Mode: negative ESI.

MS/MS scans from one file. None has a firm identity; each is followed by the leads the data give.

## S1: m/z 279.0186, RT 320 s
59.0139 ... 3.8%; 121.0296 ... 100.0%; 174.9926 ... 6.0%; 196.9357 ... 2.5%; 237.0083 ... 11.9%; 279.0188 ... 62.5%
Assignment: Candidate ion formulas, none certain: C9H13O6P2- 0.27. Mass differences fit C2H2O to 237.0083.

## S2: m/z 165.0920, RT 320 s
57.0346 ... 4.1% "C3H5O- (C7H8O lost)"; 59.0503 ... 3.8%; 74.9910 ... 4.0%; 79.9575 ... 15.3%; 83.0252 ... 7.3%; 90.0476 ... 2.2%; 91.0221 ... 3.0%; 99.0054 ... 4.1%; 107.0503 ... 7.1% "C7H7O- (C3H6O lost)"; 109.0299 ... 2.4%; 116.9959 ... 5.0%; 121.0296 ... 79.2% "C7H5O2- (C3H8 lost)"; 121.1023 ... 27.2% "C9H13- (CO2 lost)"; 123.0452 ... 14.2% "C7H7O2- (C3H6 lost)"; 137.0248 ... 3.6%; 144.9909 ... 7.4%; 147.0453 ... 5.9%; 149.0097 ... 100.0%; 165.0922 ... 50.4% "C10H13O2- (precursor)"
Assignment: Likely formula C10H14O2 ([M-H]-, ion C10H13O2-).

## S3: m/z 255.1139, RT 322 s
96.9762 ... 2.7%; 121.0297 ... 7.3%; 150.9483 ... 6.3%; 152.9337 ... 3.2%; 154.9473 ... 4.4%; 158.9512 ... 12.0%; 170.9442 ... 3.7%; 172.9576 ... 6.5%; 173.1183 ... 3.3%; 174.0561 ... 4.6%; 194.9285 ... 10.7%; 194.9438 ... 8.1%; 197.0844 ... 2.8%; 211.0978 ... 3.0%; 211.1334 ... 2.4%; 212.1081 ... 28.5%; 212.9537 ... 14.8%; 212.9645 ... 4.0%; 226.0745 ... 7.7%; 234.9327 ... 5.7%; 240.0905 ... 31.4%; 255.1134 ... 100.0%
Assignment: Likely formula C15H16N2O2 ([M-H]-, ion C15H15N2O2-).

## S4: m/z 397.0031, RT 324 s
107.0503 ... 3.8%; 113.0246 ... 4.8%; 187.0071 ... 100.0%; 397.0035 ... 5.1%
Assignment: Candidate ion formulas, none certain: C13H15Cl2N2O6S- 0.14.

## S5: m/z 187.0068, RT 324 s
79.9575 ... 11.7%; 80.9653 ... 3.4% "HO3S- (C7H6O lost)"; 107.0504 ... 33.1% "C7H7O- from *Oc1ccc(C)cc1"; 187.0072 ... 100.0% "C7H7O4S- (precursor)"
Assignment: Likely p-Cresol sulfate, Cc1ccc(OS(=O)(=O)O)cc1 (C7H8O4S, [M-H]-).
Ranked candidates for C7H8O4S [M-H]-: p-Cresol sulfate, Cc1ccc(OS(=O)(=O)O)cc1, p=0.74; o-cresol sulfate, Cc1ccccc1OS(=O)(=O)O, p=0.05; none of these, p=0.21

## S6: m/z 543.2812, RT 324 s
75.0088 ... 2.5% "C2H3O3-"; 85.0296 ... 1.1% "C4H5O2-"; 113.0246 ... 1.6% "C5H5O3-"; 187.0073 ... 1.3%; 525.2717 ... 0.7% "C27H41O10- (H2O lost)"; 543.2811 ... 100.0% "C27H43O11- (precursor)"
Assignment: Likely formula C27H44O11 ([M-H]-, ion C27H43O11-).

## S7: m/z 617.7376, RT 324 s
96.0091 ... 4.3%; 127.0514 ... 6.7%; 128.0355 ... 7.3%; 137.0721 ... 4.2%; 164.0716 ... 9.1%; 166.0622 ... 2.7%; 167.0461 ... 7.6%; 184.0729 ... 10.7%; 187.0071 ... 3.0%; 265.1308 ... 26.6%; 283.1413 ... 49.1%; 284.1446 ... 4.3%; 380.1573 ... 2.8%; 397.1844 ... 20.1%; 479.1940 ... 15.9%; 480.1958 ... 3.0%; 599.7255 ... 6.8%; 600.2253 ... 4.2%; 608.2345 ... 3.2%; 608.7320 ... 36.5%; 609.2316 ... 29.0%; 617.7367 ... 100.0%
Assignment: Not annotated.

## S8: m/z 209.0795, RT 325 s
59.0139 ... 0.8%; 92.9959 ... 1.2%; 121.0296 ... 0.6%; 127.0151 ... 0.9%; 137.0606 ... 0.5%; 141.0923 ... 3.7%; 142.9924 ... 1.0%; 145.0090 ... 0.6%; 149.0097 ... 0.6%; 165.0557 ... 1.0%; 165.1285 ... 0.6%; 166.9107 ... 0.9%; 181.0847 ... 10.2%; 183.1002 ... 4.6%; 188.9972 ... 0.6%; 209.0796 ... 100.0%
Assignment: Mass differences fit CO to 181.0847.
